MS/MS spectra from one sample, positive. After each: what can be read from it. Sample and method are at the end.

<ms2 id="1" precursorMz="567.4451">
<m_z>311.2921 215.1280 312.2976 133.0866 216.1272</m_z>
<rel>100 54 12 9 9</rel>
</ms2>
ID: C30H63O9+; most likely C30H62O9 as [M+H]+. No structure assigned. This scan alone may not settle the call. Observed at 573 s.
Peak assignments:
- 215.1280 C11H19O4+
- 311.2921 C20H39O2+
Candidates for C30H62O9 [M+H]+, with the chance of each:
- 0.35 CCCCCCCCCCCCCCOCCOCCOCCOCCOCCOCCOCCOCCO
- 0.65 other

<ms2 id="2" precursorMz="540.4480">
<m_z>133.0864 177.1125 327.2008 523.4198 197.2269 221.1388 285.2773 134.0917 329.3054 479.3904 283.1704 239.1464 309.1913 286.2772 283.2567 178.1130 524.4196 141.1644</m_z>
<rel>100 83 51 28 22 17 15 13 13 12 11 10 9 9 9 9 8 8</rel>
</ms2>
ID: C28H62NO8+; most likely C28H58O8 as [M+NH4]+. No structure assigned. Class: Organooxygen compounds. This scan alone may not settle the call. Observed at 574 s.
Peak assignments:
- 141.1644 C10H21+
- 197.2269 C14H29+
- 239.1464 C10H23O6+
- 285.2773 C18H37O2+
- 286.2772 C17H36NO2+
- 327.2008 C14H31O8+
- 479.3904 C26H55O7+ loss of C2H7NO
- 523.4198 C28H59O8+ loss of NH3
- 524.4196 C27H58NO8+ loss of CH4
Candidates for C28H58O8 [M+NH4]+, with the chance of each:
- 0.36 CCCCCCCCCCCCCCOCCOCCOCCOCCOCCOCCOCCO
- 0.64 other

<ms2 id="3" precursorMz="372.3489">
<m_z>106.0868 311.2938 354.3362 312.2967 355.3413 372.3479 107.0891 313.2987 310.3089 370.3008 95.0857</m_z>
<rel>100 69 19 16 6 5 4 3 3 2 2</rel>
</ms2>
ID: Likely N,N-bis(2-hydroxyethyl)octadecanamide, CCCCCCCCCCCCCCCCCC(=O)N(CCO)CCO or a close isomer (C22H45NO3, [M+H]+). Class: Fatty Acyls. Observed at 579 s.
Peak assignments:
- 106.0868 C4H12NO2+
- 311.2938 C20H39O2+ loss of C2H7NO
- 354.3362 C22H44NO2+ loss of H2O
- 372.3479 C22H46NO3+ precursor
Candidates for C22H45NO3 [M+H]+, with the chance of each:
- 0.72 N,N-bis(2-hydroxyethyl)octadecanamide, CCCCCCCCCCCCCCCCCC(=O)N(CCO)CCO
- 0.28 other

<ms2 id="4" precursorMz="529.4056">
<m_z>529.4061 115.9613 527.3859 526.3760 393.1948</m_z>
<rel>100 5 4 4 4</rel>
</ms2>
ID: Ion formula probably C28H58NaO7+. This ion alone may not settle the call. Observed at 613 s.

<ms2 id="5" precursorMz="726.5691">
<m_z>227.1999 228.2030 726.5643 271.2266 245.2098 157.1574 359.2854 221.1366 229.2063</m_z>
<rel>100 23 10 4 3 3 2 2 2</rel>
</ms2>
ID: Likely CCCCCCCCCCCC(=O)OCCOCCOCCOCCOCCOCCOCCOCCOCCOCCCCCCCC or a close isomer (C38H76O11, [M+NH4]+). Observed at 669 s.
Peak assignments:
- 227.1999 C14H27O2+
- 271.2266 C16H31O3+
- 726.5643 C38H80NO11+ precursor
Candidates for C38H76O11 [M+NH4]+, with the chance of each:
- 0.72 CCCCCCCCCCCC(=O)OCCOCCOCCOCCOCCOCCOCCOCCOCCOCCCCCCCC
- 0.28 other

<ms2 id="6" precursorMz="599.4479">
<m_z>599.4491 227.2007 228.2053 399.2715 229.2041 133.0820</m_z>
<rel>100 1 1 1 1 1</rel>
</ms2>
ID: Ion formula probably C32H64NaO8+. This ion alone may not settle the call. Observed at 682 s.

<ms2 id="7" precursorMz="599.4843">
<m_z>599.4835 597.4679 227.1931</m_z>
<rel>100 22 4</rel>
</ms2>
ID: Ion formula probably C35H67O7+. This scan alone may not settle the call. Observed at 739 s.

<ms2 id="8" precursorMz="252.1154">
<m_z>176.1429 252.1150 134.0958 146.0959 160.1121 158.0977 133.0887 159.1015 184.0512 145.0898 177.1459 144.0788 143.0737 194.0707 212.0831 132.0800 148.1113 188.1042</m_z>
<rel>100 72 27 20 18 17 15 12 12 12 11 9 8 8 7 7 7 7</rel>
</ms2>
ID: Ranked ion formulas (unconfirmed): C14H19ClNO+ 0.33; C12H18N3OS+ 0.25. Mass differences fit C5H8 to 184.0512. Observed at 854 s.

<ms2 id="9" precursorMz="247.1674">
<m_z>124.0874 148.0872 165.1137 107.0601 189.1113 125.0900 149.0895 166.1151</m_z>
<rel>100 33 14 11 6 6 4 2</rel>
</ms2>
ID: Ion formula probably C12H19N6+. Observed at 855 s.
Peak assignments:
- 107.0601 C6H7N2+
- 124.0874 C6H10N3+
- 148.0872 C8H10N3+ loss of C4H9N3
- 165.1137 C8H13N4+ loss of C4H6N2
- 189.1113 C10H13N4+ loss of C2H6N2

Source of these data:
Species named by the depositors: Homo sapiens
Acquired on: maXis
Sample: material: child mattress dust; health: asthma
Title: Mattress Dust
Keywords: asthma
